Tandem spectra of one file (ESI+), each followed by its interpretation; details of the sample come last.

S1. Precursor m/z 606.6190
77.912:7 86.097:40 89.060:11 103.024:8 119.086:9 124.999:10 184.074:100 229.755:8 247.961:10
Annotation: By mass alone: 119.086 C9H11+, 89.060 C4H9O2+, 86.097 C5H12N+. It comes off at 6.1 min.

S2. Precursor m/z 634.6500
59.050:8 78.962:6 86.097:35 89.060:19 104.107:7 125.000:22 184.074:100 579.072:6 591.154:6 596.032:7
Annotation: By mass alone: 104.107 C5H14NO+, 89.060 C4H9O2+, 86.097 C5H12N+, 59.050 C3H7O+. It comes off at 6.0 min.

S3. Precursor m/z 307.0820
57.936:100 79.055:81[C6H7+] 81.070:64[C6H9+] 89.060:88[C4H9O2+] 93.070:55[C7H9+] 95.050:55[C6H7O+] 95.086:70[C7H11+] 151.112:63 255.881:100 283.876:63
Annotation: Best ion formula, uncertain: C15H15O7+. The call may need more than this one scan. It comes off at 6.0 min.

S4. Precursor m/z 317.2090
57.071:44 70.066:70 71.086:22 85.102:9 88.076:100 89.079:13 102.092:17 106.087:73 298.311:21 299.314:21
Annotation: Tentative formulas, best first: C15H29N2O5+ (score 0.51, explains 72%). Top candidate: [M+H]+ of C15H28N2O5. Assuming C15H29N2O5+: fragments: 106.087 C4H12NO2+, 102.092 C5H12NO+, 88.076 C4H10NO+, 85.102 C6H13+, 71.086 C5H11+, 70.066 C4H8N+, 57.071 C4H9+. It comes off at 6.1 min.

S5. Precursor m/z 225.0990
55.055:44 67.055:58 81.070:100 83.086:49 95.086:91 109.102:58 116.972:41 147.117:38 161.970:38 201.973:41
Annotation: Likely inorganic or metal-containing ion. A better scan would help confirm this. It comes off at 6.1 min.

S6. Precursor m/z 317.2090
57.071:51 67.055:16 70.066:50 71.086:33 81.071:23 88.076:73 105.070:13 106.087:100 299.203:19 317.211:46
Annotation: By mass alone: 106.087 C4H12NO2+, 105.070 C8H9+, 88.076 C4H10NO+, 81.071 C6H9+, 71.086 C5H11+, 70.066 C4H8N+, 67.055 C5H7+, 57.071 C4H9+. It comes off at 6.0 min.

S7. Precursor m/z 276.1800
91.055:27[C7H7+ loss of C6H19NO5] 105.070:13[C8H9+ loss of C5H17NO5] 107.086:73[C8H11+ loss of C5H15NO5] 119.086:11[C9H11+ loss of C4H15NO5] 133.065:14[C9H9O+ loss of C4H17NO4] 135.081:100[C9H11O+ loss of C4H15NO4] 180.888:11 208.883:27 226.895:12 252.873:27
Annotation: Best ion formula, uncertain: C13H26NO5+. It comes off at 6.1 min.

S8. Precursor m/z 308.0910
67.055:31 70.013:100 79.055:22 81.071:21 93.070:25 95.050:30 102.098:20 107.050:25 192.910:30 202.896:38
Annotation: Best ion formula, uncertain: C16H15NNaO4+. Another ion of the same compound would help confirm this. It comes off at 6.1 min.

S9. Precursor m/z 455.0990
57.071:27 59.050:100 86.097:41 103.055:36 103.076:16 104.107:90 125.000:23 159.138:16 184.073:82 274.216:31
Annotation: By mass alone: 104.107 C5H14NO+, 103.055 C8H7+, 86.097 C5H12N+, 59.050 C3H7O+, 57.071 C4H9+. It comes off at 6.1 min.

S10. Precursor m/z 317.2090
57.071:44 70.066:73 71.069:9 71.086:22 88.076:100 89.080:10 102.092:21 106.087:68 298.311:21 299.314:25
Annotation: By mass alone: 106.087 C4H12NO2+, 88.076 C4H10NO+, 71.086 C5H11+, 70.066 C4H8N+, 57.071 C4H9+. Tentative formulas, best first: C15H29N2O5+ (score 0.44, explains 69%). It comes off at 6.1 min.

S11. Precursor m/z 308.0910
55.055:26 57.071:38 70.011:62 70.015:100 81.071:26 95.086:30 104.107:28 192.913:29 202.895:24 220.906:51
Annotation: Best ion formula, uncertain: C16H15NNaO4+. Another ion of the same compound would help confirm this. Some main peaks are unassigned, so the spectrum may be mixed. It comes off at 6.0 min.

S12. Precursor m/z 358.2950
67.055:79[C5H7+] 81.071:100[C6H9+] 91.055:61[C7H7+] 93.070:48[C7H9+] 95.086:96[C7H11+] 107.086:52[C8H11+] 109.102:44[C8H13+] 258.221:58[C18H28N+ loss of C2H12O4] 305.211:55 342.196:45
Annotation: The ion is C20H40NO4+. A better scan would help confirm this. It comes off at 6.1 min.

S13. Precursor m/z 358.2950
67.055:78[C5H7+] 79.055:80[C6H7+] 81.071:91[C6H9+] 93.070:59[C7H9+] 95.086:97[C7H11+] 107.086:45[C8H11+] 109.102:47[C8H13+] 137.046:55 287.201:51 305.211:100
Annotation: The ion is C20H40NO4+. A better scan would help confirm this. It comes off at 6.0 min.

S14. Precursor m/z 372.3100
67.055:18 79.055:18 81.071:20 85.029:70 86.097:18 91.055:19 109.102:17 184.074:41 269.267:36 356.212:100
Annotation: By mass alone: 109.102 C8H13+, 91.055 C7H7+, 86.097 C5H12N+, 85.029 C4H5O2+, 81.071 C6H9+, 79.055 C6H7+, 67.055 C5H7+. It comes off at 6.1 min.

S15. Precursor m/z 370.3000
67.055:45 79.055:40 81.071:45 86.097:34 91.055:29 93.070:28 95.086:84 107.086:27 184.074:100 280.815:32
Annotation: By mass alone: 107.086 C8H11+, 95.086 C7H11+, 93.070 C7H9+, 91.055 C7H7+, 86.097 C5H12N+, 81.071 C6H9+, 79.055 C6H7+, 67.055 C5H7+. It comes off at 6.1 min.

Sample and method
Source: Papio
Mass spectrometer: Q Exactive
Preparation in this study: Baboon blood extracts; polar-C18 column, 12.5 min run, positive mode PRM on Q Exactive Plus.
Material: blood
Method: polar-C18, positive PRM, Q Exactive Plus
Dataset: Massive UTEP BB Pos PRM 04192019
Accession: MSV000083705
